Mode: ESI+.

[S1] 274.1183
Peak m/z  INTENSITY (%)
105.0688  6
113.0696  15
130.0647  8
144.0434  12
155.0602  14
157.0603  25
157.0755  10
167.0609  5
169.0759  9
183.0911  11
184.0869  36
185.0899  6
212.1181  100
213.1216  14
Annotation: C14H16N3O3+; most likely C14H15N3O3 as [M+H]+. No structure assigned. RT 2.6 min.

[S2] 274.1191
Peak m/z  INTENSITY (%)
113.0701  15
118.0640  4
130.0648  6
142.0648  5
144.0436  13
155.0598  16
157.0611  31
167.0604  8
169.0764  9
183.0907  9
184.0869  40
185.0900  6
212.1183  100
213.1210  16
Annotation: Main product ions: 212.1183 C13H14N3+, 184.0869 C11H10N3+, 157.0611 C6H9N2O3+. C14H16N3O3+; most likely C14H15N3O3 as [M+H]+. No structure assigned. RT 2.7 min.

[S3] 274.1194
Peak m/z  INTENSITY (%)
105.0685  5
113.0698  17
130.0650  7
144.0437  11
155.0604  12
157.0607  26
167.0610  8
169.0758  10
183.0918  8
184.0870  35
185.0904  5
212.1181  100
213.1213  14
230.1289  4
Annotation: Fragment formulas: 212.1181 C13H14N3+, 184.0870 C11H10N3+. C14H16N3O3+; most likely C14H15N3O3 as [M+H]+. No structure assigned. RT 2.7 min.

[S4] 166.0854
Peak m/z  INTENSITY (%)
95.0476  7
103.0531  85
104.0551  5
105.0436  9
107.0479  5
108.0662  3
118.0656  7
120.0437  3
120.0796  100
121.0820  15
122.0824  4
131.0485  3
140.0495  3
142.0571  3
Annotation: Assigned ions: 120.0796 C8H10N+, 118.0656 C8H8N+, 107.0479 C7H7O+, 103.0531 C8H7+, 95.0476 C6H7O+. Likely Phenylalanine, NC(Cc1ccccc1)C(=O)O or a close isomer (C9H11NO2, [M+H]+). Likely class: Carboxylic acids and derivatives. RT 2.7 min.
Possible structures for C9H11NO2 [M+H]+ (probability): Phenylalanine, NC(Cc1ccccc1)C(=O)O, p=0.45; something else, p=0.55

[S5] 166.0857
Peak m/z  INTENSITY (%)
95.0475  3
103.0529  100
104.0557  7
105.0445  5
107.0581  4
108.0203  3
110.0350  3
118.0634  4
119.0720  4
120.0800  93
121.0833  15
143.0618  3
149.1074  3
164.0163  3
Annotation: Assigned ions: 120.0800 C8H10N+, 118.0634 C8H8N+, 103.0529 C8H7+. [M+H]+ of C9H11NO2; a weak lead is Phenylalanine, NC(Cc1ccccc1)C(=O)O or something close to it. Likely class: Carboxylic acids and derivatives. RT 2.8 min.
Possible structures for C9H11NO2 [M+H]+ (probability): Phenylalanine, NC(Cc1ccccc1)C(=O)O, p=0.44; something else, p=0.56

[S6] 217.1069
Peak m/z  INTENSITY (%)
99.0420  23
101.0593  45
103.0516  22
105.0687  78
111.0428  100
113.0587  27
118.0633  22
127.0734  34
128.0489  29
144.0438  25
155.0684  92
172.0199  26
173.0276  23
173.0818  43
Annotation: [M+Na]+ of C9H14N4O; best candidate, uncertain: Azimexon, CC(C)(N1CC1C#N)N1CC1C(N)=O. A better scan would help confirm this. RT 3.7 min.
Possible structures for C9H14N4O [M+Na]+ (probability): Azimexon, CC(C)(N1CC1C#N)N1CC1C(N)=O, p=0.59; something else, p=0.41

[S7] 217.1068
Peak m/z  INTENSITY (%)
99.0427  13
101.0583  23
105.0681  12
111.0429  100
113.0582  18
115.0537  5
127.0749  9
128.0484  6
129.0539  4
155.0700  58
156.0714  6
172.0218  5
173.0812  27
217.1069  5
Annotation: Main product ions: 173.0812 C8H13O4+, 155.0700 C8H11O3+, 111.0429 C6H7O2+. [M+H]+ of C10H16O5; a weak lead is Lactone G (AA-DEG), O=C1CCCCC(=O)OCCOCCO1 or something close to it. RT 3.7 min.
Possible structures (probability): Lactone G (AA-DEG), O=C1CCCCC(=O)OCCOCCO1 as [M+H]+, p=0.20; bis(2-hydroxyethyl) hexanedioate, O=C(CCCCC(=O)OCCO)OCCO as [M+H-H2O]+, p=0.20; something else, p=0.60

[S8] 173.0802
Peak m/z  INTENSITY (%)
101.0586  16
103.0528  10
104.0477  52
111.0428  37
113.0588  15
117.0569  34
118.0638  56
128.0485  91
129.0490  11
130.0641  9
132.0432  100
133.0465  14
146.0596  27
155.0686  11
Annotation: Ion formula probably C8H13O4+. A better scan would help confirm this. Some main peaks are unassigned, so the spectrum may be mixed. RT 3.7 min.

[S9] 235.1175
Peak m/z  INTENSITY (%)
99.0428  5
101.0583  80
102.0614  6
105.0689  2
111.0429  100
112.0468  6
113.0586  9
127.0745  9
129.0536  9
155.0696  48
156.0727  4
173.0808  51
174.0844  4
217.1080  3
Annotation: Ion formula probably C10H19O6+. A better scan would help confirm this. RT 3.7 min.
Possible structures for C10H18O6 [M+H]+ (probability): 6-[2-(2-hydroxyethoxy)ethoxy]-6-oxohexanoic acid, O=C(O)CCCCC(=O)OCCOCCO, p=0.28; bis(2-hydroxyethyl) hexanedioate, O=C(CCCCC(=O)OCCO)OCCO, p=0.10; something else, p=0.62

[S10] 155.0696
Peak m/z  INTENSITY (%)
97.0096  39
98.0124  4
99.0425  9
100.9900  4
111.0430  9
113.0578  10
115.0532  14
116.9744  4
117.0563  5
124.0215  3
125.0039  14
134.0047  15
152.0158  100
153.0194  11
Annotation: Ion formula probably C8H11O3+. A better scan would help confirm this. Some main peaks are unassigned, so the spectrum may be mixed. RT 3.7 min.

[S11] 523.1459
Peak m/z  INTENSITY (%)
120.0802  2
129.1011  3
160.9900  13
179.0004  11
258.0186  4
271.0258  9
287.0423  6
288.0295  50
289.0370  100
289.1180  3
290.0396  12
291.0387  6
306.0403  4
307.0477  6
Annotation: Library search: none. Tentative formulas, best first: C22H27N4O9S+ 0.15. RT 3.8 min.

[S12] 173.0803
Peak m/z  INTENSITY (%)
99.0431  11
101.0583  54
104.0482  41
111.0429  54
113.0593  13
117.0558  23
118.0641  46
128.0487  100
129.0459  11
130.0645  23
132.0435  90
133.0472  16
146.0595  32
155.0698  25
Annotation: Composition C8H13O4+; not identified further. A better scan would help confirm this. Some main peaks are unassigned, so the spectrum may be mixed. RT 3.8 min.

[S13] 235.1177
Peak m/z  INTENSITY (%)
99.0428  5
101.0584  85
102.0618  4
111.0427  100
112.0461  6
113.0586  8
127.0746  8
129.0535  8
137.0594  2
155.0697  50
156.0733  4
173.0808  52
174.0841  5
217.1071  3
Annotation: C10H19O6+; most likely C10H18O6 as [M+H]+. No structure assigned. A better scan would help confirm this. RT 3.8 min.
Possible structures for C10H18O6 [M+H]+ (probability): 6-[2-(2-hydroxyethoxy)ethoxy]-6-oxohexanoic acid, O=C(O)CCCCC(=O)OCCOCCO, p=0.43; bis(2-hydroxyethyl) hexanedioate, O=C(CCCCC(=O)OCCO)OCCO, p=0.14; something else, p=0.43

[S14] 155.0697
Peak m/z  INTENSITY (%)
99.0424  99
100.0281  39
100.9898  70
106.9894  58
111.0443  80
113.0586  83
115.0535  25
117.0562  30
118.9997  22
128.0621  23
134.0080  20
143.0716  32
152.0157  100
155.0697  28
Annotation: Assigned ions: 113.0586 C6H9O2+, 111.0443 C6H7O2+, 99.0424 C5H7O2+. Ion formula probably C8H11O3+. Some main peaks are unassigned, so the spectrum may be mixed. RT 3.8 min.

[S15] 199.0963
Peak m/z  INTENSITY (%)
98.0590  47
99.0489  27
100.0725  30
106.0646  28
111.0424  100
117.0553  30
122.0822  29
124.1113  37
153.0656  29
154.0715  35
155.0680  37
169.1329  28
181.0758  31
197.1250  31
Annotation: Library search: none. No confident formula. RT 3.9 min.

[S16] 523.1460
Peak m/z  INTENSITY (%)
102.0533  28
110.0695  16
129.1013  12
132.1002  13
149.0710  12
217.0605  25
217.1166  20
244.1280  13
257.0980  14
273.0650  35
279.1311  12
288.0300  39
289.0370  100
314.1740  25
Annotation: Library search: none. Tentative formulas, best first: C22H27N4O9S+ 0.12. Low-mass fragments fit 102.0533 C4H8NO2+. RT 3.9 min.

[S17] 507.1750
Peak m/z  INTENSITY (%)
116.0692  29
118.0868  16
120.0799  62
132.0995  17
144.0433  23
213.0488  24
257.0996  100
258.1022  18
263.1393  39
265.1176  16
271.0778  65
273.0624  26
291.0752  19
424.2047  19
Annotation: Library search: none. No confident formula. Low-mass fragments fit 118.0868 C5H12NO2+, 116.0692 C5H10NO2+. RT 4.0 min.

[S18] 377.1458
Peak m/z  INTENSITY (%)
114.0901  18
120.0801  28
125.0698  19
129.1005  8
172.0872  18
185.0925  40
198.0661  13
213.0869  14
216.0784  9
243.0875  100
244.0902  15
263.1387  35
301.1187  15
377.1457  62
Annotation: Main product ions: 263.1387 C14H19N2O3+, 185.0925 C8H13N2O3+, 125.0698 C6H9N2O+, 120.0801 C8H10N+. Likely Riboflavin, Cc1cc2nc3c(=O)[nH]c(=O)nc-3n(CC(O)C(O)C(O)CO)c2cc1C or a close isomer (C17H20N4O6, [M+H]+). Likely class: Pteridines and derivatives. RT 4.0 min.
Possible structures for C17H20N4O6 [M+H]+ (probability): Riboflavin, Cc1cc2nc3c(=O)[nH]c(=O)nc-3n(CC(O)C(O)C(O)CO)c2cc1C, p=0.34; Cc1cc2nc(-c3nnco3)c(=O)n(CC(O)C(O)C(O)CO)c2cc1C, p=0.09; Cc1cc2nc3[nH]c(=O)n(CC(O)C(O)C(O)CO)c(=O)c3nc2cc1C, p=0.08; Cc1cccc2c1nc1c(=O)n(C)c(=O)nc-1n2CC(O)C(O)C(O)CO, p=0.05; something else, p=0.44

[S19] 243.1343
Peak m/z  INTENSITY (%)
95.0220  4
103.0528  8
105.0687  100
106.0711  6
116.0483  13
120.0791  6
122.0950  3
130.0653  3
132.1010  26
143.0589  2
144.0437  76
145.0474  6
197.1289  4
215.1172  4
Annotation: Ion formula probably C11H19N2O4+. A better scan would help confirm this. RT 4.1 min.
Possible structures for C11H18N2O4 [M+H]+ (probability): Pyroglutamylleucine, CC(C)CC(NC(=O)C1CCC(=O)N1)C(=O)O, p=0.08; CC(C)CC1NC(=O)C(CCC(=O)O)NC1=O, p=0.04; something else, p=0.88

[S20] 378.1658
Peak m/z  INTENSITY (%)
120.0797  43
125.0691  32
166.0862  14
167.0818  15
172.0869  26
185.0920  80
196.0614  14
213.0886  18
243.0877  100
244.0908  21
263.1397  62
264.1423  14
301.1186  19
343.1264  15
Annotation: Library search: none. Tentative formulas, best first: C15H28N3O6S+ 0.08. Losses from the precursor: H2O + NH3 to 343.1264. RT 4.1 min.

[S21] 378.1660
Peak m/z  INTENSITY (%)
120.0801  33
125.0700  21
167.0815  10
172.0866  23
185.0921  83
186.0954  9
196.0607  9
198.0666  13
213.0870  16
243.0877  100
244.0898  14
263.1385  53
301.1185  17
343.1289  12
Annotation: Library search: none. Tentative formulas, best first: C15H28N3O6S+ 0.09. Losses from the precursor: H2O + NH3 to 343.1289. RT 4.1 min.

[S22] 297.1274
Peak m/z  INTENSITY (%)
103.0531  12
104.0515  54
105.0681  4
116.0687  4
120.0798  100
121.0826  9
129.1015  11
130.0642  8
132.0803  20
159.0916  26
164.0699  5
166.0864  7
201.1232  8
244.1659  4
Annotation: Peaks explained: 159.0916 C10H11N2+, 120.0798 C8H10N+, 104.0515 C4H10NS+. [M+H]+ of C14H20N2O3S; a weak lead is H-Met-Phe-OH, CSCCC(N)C(=O)NC(Cc1ccccc1)C(=O)O or something close to it. RT 4.2 min.
Possible structures for C14H20N2O3S [M+H]+ (probability): H-Met-Phe-OH, CSCCC(N)C(=O)NC(Cc1ccccc1)C(=O)O, p=0.53; something else, p=0.47

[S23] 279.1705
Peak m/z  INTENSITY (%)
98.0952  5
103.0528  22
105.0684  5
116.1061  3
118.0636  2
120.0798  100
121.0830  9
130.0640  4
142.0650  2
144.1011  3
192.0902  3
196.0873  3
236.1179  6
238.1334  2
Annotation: Fragments: 120.0798 C8H10N+, 105.0684 C8H9+, 103.0528 C8H7+, 98.0952 C6H12N+. [M+H]+ of C15H22N2O3; a weak lead is 2-[[(2S)-2-amino-3-phenylpropanoyl]amino]hexanoic acid, CCCCC(NC(=O)C(N)Cc1ccccc1)C(=O)O or something close to it. Likely class: Carboxylic acids and derivatives. RT 4.3 min.

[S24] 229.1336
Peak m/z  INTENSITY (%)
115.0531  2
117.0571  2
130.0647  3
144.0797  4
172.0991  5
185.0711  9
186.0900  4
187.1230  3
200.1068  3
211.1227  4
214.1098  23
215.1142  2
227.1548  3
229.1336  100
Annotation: Fragment formulas: 211.1227 C14H15N2+, 186.0900 C12H12NO+, 185.0711 C11H9N2O+. Ion formula probably C14H17N2O+. RT 4.3 min.

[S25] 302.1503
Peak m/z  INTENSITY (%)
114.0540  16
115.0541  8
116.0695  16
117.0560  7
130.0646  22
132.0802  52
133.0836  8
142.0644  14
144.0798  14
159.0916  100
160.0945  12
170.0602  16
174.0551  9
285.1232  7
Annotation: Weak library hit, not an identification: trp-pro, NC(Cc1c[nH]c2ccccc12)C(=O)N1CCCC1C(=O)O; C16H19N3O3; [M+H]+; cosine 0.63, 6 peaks. Tentative formulas, best first: C13H24N3O3S+ 0.52; C16H20N3O3+ 0.21. If right, neutral C13H23N3O3S, [M+H]+. Low-mass fragments fit 116.0695 C5H10NO2+. RT 4.3 min.

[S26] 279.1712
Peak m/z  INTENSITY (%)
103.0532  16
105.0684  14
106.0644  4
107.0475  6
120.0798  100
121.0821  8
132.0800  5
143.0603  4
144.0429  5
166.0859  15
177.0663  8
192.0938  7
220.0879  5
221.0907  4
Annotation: Fragments: 120.0798 C8H10N+, 105.0684 C8H9+, 103.0532 C8H7+. C15H23N2O3+; most likely C15H22N2O3 as [M+H]+. No structure assigned. RT 4.5 min.

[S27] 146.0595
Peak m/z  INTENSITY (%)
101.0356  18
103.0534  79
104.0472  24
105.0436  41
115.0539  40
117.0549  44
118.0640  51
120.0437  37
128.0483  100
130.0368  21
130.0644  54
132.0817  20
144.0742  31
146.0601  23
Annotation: Main product ions: 128.0483 C9H6N+, 120.0437 C7H6NO+, 118.0640 C8H8N+, 104.0472 C7H6N+, 103.0534 C8H7+. Composition C9H8NO+; not identified further. RT 4.5 min.

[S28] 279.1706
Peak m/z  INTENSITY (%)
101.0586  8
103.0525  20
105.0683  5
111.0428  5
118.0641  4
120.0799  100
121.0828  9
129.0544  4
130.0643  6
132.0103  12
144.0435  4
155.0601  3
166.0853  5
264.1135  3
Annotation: Ion formula probably C15H23N2O3+. A better scan would help confirm this. RT 4.7 min.

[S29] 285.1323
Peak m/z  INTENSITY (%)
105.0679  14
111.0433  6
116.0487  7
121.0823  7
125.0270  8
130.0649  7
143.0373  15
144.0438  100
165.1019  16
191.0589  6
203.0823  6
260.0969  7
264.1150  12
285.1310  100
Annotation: Ion formula probably C12H22NaO6+. This ion alone may not settle the call. Some main peaks are unassigned, so the spectrum may be mixed. RT 4.7 min.

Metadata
Source: Photorhabdus or Xenorhabdus
Mass spectrometer: impact
Preparation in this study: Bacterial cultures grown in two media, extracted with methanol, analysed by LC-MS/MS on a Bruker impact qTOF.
Method: Bruker impact qTOF LC-MS/MS
Material: bacterial culture extract
Extract: methanol
Title: PhotoXeno Thai screen
